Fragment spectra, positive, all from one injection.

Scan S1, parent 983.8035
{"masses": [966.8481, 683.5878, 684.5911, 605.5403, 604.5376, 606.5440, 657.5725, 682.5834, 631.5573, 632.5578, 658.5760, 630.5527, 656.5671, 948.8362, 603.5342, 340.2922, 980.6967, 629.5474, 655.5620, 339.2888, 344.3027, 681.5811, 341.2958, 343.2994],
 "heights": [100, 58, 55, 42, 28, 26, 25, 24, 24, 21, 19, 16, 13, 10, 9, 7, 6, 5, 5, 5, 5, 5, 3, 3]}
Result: The ion is C63H108NaO6+. Another ion of the same compound would help confirm this. Elutes at 645 s.

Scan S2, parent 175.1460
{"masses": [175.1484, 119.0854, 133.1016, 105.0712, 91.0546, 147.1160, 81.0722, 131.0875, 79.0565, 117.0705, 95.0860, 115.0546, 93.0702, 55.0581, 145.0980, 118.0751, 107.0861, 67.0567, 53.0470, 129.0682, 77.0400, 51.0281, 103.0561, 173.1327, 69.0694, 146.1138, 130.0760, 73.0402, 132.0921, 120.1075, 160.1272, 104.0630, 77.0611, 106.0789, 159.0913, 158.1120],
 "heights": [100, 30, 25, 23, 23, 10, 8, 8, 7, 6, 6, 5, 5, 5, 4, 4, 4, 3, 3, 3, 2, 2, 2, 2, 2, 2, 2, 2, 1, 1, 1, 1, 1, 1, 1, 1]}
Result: Small ions: 147.1160 C11H15+, 95.0860 C7H11+, 73.0402 C2H5N2O+, 69.0694 C5H9+. Elutes at 656 s.

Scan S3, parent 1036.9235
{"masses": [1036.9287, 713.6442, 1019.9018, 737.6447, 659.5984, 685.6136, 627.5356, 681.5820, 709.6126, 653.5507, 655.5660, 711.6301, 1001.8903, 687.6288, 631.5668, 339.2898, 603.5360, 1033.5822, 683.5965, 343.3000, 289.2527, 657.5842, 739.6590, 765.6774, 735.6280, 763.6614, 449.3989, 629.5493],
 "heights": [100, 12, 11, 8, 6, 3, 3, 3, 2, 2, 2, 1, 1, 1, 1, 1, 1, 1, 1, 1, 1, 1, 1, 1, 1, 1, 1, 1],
 "ann": ["precursor", "C47H85O4+", "C67H119O6+ (loss of NH3)", "C49H85O4+", "C43H79O4+", "C45H81O4+", "C41H71O4+", "C45H77O4+", "C47H81O4+", "C43H73O4+", "C43H75O4+", "C47H83O4+", "C67H117O5+ (loss of H2O + NH3)", "C45H83O4+", "C41H75O4+", "C21H39O3+", "", "", "C45H79O4+", "C24H39O+", "C20H33O+", "C43H77O4+", "C49H87O4+", "C51H89O4+", "C49H83O4+", "C51H87O4+", "C29H53O3+", "C41H73O4+"]}
Result: Tentative composition C67H122NO6+. Elutes at 673 s.

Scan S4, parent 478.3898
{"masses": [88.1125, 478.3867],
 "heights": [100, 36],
 "ann": ["C5H14N+", "precursor"]}
Result: Tentative composition C29H52NO4+. Elutes at 677 s.

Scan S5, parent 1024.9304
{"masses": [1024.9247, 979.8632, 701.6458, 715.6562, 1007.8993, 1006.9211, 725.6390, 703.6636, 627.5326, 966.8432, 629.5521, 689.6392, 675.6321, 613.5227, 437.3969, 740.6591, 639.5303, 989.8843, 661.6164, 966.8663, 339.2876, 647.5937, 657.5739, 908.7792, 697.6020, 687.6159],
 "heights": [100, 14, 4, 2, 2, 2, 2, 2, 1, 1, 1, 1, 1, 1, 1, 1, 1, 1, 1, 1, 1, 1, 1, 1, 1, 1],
 "ann": ["precursor", "C64H115O6+ (loss of C2H7N)", "C46H85O4+", "C47H87O4+", "C66H119O6+ (loss of NH3)", "", "C48H85O4+", "C49H85NO+•", "C41H71O4+", "C62H112NO6+ (loss of C4H10)", "C41H73O4+", "C45H85O4+", "", "", "C28H53O3+", "", "C42H71O4+", "C66H117O5+ (loss of H2O + NH3)", "", "", "C21H39O3+", "C42H79O4+", "", "", "", ""]}
Result: Tentative composition C66H122NO6+. Elutes at 683 s.

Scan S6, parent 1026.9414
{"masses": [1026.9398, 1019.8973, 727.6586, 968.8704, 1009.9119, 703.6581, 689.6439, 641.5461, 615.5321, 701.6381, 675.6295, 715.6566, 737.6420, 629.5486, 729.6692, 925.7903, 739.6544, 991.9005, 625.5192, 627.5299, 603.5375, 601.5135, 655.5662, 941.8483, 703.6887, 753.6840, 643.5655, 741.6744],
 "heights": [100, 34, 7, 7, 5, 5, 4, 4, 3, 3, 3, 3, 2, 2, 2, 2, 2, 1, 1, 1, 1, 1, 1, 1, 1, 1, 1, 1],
 "ann": ["precursor", "", "C48H87O4+", "C63H116O6+•", "C66H121O6+ (loss of NH3)", "C46H87O4+", "C45H85O4+", "C42H73O4+", "C40H71O4+", "", "C44H83O4+", "C47H87O4+", "", "C41H73O4+", "", "", "C49H87O4+", "C66H119O5+ (loss of H2O + NH3)", "", "", "", "", "", "", "", "", "", ""]}
Result: Tentative composition C66H124NO6+. Elutes at 691 s.

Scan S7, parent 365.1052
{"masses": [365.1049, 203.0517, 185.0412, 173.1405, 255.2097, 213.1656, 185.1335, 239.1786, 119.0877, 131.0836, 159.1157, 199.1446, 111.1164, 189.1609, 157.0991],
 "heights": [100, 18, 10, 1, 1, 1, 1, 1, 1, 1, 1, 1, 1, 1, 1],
 "ann": ["precursor", "C6H12NaO6+ (loss of C6H10O5)", "C6H10NaO5+ (loss of C6H12O6)", "", "", "", "", "", "", "", "", "", "", "", ""]}
Result: Likely formula C12H22O11 ([M+Na]+, ion C12H22NaO11+). Elutes at 692 s.

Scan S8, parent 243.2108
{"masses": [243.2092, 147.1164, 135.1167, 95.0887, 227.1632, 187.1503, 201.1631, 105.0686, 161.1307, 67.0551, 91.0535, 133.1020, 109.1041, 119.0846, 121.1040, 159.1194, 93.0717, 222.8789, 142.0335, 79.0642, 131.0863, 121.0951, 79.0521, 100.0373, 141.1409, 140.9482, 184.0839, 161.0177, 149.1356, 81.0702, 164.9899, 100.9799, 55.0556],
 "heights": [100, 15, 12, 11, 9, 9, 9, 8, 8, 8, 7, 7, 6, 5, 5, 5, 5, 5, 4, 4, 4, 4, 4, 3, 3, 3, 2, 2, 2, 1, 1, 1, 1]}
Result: Tentative composition C18H27+. This spectrum alone may not be enough to confirm it. Elutes at 717 s.

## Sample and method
Species: Homo sapiens
Run details: medium: delipidated serum DMEM; dose: 200 uM; treatment: oleic acid; strain: Huh7 Lok cell line; material: cells; method: QTOF positive mode; genotype: empty vector; time: 24 h
Study: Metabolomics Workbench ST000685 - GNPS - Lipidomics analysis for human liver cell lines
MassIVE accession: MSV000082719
